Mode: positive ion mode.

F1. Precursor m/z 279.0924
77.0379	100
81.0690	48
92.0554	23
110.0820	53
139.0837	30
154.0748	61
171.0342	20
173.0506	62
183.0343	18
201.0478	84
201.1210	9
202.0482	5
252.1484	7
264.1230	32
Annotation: The ion is C18H16OP+. Eluted at 1.5 min.

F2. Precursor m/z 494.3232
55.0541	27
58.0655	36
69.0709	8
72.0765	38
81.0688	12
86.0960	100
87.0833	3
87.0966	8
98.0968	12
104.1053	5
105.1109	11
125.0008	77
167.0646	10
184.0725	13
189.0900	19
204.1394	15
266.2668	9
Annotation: Tentatively the lipid LPC 16:1 (C24H48NO7P, [M+H]+). (p = 0.56). Eluted at 1.4 min.
Peak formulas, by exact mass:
- m/z 55.0541 C4H7+
- m/z 58.0655 C3H8N+
- m/z 81.0688 C6H9+
- m/z 86.0960 C5H12N+
- m/z 98.0968 C6H12N+
- m/z 184.0725 C5H15NO4P+
- m/z 189.0900 C12H13O2+

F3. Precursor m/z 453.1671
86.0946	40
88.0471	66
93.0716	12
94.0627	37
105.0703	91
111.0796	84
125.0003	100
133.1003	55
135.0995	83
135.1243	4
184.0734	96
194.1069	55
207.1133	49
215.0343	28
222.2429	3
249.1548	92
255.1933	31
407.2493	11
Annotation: Small ions: 133.1003 C10H13+, 105.0703 C8H9+. No confident formula. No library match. Eluted at 1.4 min.

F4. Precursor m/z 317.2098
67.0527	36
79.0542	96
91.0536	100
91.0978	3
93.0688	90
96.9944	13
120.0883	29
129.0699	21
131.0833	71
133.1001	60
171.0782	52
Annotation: The ion is C20H29O3+. (p = 0.93). Eluted at 1.4 min.
Chance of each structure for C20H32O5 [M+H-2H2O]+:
- PGI2, CCCCCC(O)C=CC1C(O)CC2OC(=CCCCC(=O)O)CC21 0.30
- Prostaglandin H2, CCCCCC(O)C=CC1C2CC(OO2)C1CC=CCCCC(=O)O 0.04
- not listed 0.66
Peak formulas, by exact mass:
- m/z 79.0542 C6H7+
- m/z 91.0536 C7H7+
- m/z 93.0688 C7H9+
- m/z 129.0699 C10H9+

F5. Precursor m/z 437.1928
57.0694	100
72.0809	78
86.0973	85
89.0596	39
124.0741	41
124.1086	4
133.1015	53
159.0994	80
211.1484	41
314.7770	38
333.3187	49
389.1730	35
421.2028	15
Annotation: Candidate ion formulas, none certain: C22H30KN4O3+ (79% of fragment height). Top candidate: [M+K]+ of C22H30N4O3. If C22H30KN4O3+: assigned ions: 389.1730 C21H26KN4O+, 211.1484 C16H19+, 133.1015 C10H13+, 86.0973 C5H12N+, 72.0809 C4H10N+, 57.0694 C4H9+. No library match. Eluted at 1.4 min.

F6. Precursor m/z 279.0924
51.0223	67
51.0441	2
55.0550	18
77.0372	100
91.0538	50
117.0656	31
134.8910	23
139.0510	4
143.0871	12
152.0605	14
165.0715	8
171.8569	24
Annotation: The ion is C18H16OP+. This scan alone may not settle the call. Eluted at 1.5 min.

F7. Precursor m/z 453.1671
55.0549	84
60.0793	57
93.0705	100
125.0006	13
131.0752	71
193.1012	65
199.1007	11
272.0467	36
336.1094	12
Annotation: Ion formula probably C24H30KO6+. This scan alone may not settle the call. (p = 0.73). Eluted at 1.4 min.
Chance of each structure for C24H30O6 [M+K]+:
- Eplerenone, COC(=O)C1CC2=CC(=O)CCC2(C)C23OC2CC2(C)C(CCC24CCC(=O)O4)C13 0.10
- not listed 0.90
Peak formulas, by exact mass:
- m/z 55.0549 C4H7+
- m/z 93.0705 C7H9+
- m/z 125.0006 C4H6KO2+
- m/z 193.1012 C15H13+

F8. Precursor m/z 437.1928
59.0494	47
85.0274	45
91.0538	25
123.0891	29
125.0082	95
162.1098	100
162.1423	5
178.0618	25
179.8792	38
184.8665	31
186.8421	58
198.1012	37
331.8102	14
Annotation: Ion formula probably C24H30NaO6+. This scan alone may not settle the call. (p = 0.81). Eluted at 1.4 min.
Chance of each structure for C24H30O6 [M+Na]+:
- Eplerenone, COC(=O)C1CC2=CC(=O)CCC2(C)C23OC2CC2(C)C(CCC24CCC(=O)O4)C13 0.23
- Dimethyldibenzylidene sorbitol, Cc1ccc(C2OC3COC(c4ccc(C)c(C)c4)OC3C(C(O)CO)O2)cc1C 0.03
- not listed 0.74
Peak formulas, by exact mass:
- m/z 59.0494 C3H7O+
- m/z 85.0274 C4H5O2+
- m/z 91.0538 C7H7+
- m/z 125.0082 C2H5O6+
- m/z 178.0618 C10H10O3+•
- m/z 198.1012 C12H15NaO+•

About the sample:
Organism or sample type: Tunicata
Instrument: 6545 Q-TOF LC/MS
Preparation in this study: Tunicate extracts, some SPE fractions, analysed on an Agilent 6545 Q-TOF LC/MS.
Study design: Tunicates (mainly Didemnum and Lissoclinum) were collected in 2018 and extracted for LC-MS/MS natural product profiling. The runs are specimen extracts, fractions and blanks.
Method: Agilent 6545 Q-TOF LC/MS
Material: tunicate
Study: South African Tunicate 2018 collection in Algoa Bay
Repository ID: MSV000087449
